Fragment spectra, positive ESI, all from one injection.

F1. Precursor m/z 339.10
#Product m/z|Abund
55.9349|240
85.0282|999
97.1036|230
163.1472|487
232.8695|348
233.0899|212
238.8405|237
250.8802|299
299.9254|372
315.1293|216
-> Low-mass fragments fit 163.1472 C12H19+, 85.0282 C4H5O2+. Eluted at 569 s. CE 15.

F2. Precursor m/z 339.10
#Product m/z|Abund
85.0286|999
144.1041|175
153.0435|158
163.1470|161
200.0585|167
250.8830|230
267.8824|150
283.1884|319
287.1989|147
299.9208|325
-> Low-mass fragments fit 163.1470 C12H19+, 85.0286 C4H5O2+. Eluted at 571 s. CE 15.

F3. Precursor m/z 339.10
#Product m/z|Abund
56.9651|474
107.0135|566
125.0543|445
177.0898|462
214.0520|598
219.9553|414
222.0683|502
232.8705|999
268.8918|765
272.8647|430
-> Not annotated. Eluted at 573 s. CE 15.

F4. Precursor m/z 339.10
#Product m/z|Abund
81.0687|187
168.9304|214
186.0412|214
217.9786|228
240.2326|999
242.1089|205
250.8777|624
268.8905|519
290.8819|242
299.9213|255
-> No annotation. Eluted at 583 s. CE 15.

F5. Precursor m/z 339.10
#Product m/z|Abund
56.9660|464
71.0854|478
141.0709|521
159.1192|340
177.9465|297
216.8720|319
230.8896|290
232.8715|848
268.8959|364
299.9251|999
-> Low-mass fragments fit 71.0854 C5H11+. Eluted at 590 s. CE 15.

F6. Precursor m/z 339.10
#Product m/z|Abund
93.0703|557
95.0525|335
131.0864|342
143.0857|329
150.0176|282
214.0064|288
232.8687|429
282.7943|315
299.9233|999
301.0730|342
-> Low-mass fragments fit 143.0857 C11H11+, 93.0703 C7H9+. Eluted at 604 s. CE 15.

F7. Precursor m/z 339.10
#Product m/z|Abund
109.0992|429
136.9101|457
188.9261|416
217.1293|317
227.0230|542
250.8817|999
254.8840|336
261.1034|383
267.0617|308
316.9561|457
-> No annotation. Eluted at 621 s. CE 15.

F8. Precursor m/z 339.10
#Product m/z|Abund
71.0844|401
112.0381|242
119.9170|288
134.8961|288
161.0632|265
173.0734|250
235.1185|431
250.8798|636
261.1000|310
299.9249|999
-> Low-mass fragments fit 71.0844 C5H11+. Eluted at 623 s. CE 15.

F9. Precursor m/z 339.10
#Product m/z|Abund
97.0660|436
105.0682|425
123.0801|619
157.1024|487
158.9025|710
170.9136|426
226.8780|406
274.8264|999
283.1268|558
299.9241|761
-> Not annotated. Eluted at 657 s. CE 15.

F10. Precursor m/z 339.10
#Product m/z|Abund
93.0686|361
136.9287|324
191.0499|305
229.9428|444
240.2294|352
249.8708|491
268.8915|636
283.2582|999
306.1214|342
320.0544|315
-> Unassigned. Eluted at 671 s. CE 15.

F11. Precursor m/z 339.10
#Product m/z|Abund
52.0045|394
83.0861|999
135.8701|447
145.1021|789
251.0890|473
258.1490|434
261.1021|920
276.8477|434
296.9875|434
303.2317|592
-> Low-mass fragments fit 83.0861 C6H11+. Eluted at 688 s. CE 15.

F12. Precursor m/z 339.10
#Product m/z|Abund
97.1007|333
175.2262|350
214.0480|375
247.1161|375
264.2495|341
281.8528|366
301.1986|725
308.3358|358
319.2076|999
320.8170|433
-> Low-mass fragments fit 97.1007 C7H13+. Eluted at 692 s. CE 15.

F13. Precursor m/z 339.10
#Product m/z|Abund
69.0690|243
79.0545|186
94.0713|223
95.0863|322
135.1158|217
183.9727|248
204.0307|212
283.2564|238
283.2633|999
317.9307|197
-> Low-mass fragments fit 135.1158 C10H15+, 79.0545 C6H7+, 69.0690 C5H9+. Eluted at 711 s. CE 15.

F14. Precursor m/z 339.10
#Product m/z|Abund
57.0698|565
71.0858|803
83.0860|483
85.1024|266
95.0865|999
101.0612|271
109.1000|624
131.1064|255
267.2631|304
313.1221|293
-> Low-mass fragments fit 83.0860 C6H11+, 71.0858 C5H11+, 57.0698 C4H9+. Eluted at 720 s. CE 15.

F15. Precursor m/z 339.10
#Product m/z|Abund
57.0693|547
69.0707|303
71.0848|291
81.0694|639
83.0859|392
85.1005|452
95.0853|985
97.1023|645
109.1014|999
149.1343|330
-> Low-mass fragments fit 109.1014 C8H13+, 95.0853 C7H11+, 85.1005 C6H13+, 83.0859 C6H11+, 81.0694 C6H9+, 71.0848 C5H11+, 69.0707 C5H9+, 57.0693 C4H9+. Eluted at 722 s. CE 15.

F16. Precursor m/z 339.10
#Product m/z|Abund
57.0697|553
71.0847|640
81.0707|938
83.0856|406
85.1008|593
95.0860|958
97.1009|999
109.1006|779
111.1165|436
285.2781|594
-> Low-mass fragments fit 111.1165 C8H15+, 109.1006 C8H13+, 97.1009 C7H13+, 95.0860 C7H11+, 85.1008 C6H13+, 83.0856 C6H11+, 81.0707 C6H9+, 71.0847 C5H11+, 57.0697 C4H9+. Eluted at 724 s. CE 15.

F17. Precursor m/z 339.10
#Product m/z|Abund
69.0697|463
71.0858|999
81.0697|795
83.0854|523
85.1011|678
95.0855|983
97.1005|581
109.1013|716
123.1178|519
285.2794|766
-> Low-mass fragments fit 109.1013 C8H13+, 97.1005 C7H13+, 95.0855 C7H11+, 85.1011 C6H13+, 83.0854 C6H11+, 81.0697 C6H9+, 71.0858 C5H11+, 69.0697 C5H9+. Eluted at 728 s. CE 15.

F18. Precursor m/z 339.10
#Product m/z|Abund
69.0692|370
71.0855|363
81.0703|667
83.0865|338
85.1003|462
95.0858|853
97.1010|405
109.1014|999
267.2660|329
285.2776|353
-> Low-mass fragments fit 109.1014 C8H13+, 97.1010 C7H13+, 95.0858 C7H11+, 85.1003 C6H13+, 81.0703 C6H9+, 71.0855 C5H11+, 69.0692 C5H9+. Eluted at 730 s. CE 15.

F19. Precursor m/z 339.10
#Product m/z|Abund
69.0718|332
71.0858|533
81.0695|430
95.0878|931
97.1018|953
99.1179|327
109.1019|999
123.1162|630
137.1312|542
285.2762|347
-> Low-mass fragments fit 123.1162 C9H15+, 97.1018 C7H13+, 81.0695 C6H9+, 71.0858 C5H11+. Eluted at 732 s. CE 15.

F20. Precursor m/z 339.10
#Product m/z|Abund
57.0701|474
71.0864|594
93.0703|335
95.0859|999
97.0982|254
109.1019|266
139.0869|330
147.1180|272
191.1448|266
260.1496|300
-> Low-mass fragments fit 139.0869 C7H11N2O+, 109.1019 C8H13+, 95.0859 C7H11+, 93.0703 C7H9+, 71.0864 C5H11+, 57.0701 C4H9+. Eluted at 734 s. CE 15.

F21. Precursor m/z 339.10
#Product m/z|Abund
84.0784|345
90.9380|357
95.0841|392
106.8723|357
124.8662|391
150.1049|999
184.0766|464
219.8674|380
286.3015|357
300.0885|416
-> Unknown. Eluted at 785 s. CE 15.

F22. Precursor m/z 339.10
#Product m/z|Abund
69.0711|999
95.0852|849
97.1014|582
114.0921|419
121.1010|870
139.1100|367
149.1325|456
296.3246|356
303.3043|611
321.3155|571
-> Low-mass fragments fit 149.1325 C11H17+, 121.1010 C9H13+, 97.1014 C7H13+, 95.0852 C7H11+. Eluted at 831 s. CE 15.

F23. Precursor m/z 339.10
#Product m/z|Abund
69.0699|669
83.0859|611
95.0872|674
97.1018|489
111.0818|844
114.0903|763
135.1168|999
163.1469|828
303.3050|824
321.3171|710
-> Low-mass fragments fit 163.1469 C12H19+, 135.1168 C10H15+, 97.1018 C7H13+, 83.0859 C6H11+, 69.0699 C5H9+. Eluted at 833 s. CE 15.

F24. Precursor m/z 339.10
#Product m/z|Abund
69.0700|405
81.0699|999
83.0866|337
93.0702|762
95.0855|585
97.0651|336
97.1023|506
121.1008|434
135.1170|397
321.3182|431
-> Low-mass fragments fit 135.1170 C10H15+, 121.1008 C9H13+, 97.0651 C6H9O+, 95.0855 C7H11+, 93.0702 C7H9+, 81.0699 C6H9+, 69.0700 C5H9+. Eluted at 835 s. CE 15.

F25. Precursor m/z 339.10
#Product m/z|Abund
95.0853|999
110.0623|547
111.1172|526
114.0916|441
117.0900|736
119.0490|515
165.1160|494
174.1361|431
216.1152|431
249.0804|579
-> Low-mass fragments fit 114.0916 C6H12NO+, 111.1172 C8H15+, 95.0853 C7H11+. Eluted at 846 s. CE 15.

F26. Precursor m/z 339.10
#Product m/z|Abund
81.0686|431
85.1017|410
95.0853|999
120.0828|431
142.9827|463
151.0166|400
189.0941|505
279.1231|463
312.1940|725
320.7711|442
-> Low-mass fragments fit 95.0853 C7H11+, 85.1017 C6H13+. Eluted at 848 s. CE 15.

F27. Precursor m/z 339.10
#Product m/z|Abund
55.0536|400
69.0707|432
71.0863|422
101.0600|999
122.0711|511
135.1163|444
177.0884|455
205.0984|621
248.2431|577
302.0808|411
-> Low-mass fragments fit 135.1163 C10H15+, 101.0600 C5H9O2+, 71.0863 C5H11+, 55.0536 C4H7+. Eluted at 852 s. CE 15.

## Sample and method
Mass spectrometer: Waters SYNAPT G2-S
